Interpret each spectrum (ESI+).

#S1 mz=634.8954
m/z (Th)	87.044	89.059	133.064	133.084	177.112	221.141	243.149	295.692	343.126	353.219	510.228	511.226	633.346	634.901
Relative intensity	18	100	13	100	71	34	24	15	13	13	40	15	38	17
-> Small ions: 89.059 C4H9O2+, 87.044 C4H7O2+. Often a marker: 89.059 (polyethylene glycol unit); isomers are possible. No formula scored well. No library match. Retention 3.6 min.

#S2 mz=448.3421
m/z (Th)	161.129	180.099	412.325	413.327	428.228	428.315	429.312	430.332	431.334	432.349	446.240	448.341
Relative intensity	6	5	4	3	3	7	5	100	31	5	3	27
label	-	-	-	-	-	-	-	C27H44NO3+ loss of H2O	-	-	-	C27H46NO4+ (precursor)
-> The ion is C27H46NO4+. This scan alone may not settle the call. Retention 3.6 min.

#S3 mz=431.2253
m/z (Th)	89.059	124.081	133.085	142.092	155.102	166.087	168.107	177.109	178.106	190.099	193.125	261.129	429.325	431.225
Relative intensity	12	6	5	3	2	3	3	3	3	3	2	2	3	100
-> Best ion formula, uncertain: C19H36NaO9+. Another ion of the same compound would help confirm this. Retention 3.7 min.

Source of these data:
Species: Homo sapiens
MS platform: maXis impact HD
Material: stool (fecal swab)
Extract: 90% ethanol-water
Method: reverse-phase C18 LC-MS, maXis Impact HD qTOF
Dataset: American Gut Phase 1 - Metabolomics
Repository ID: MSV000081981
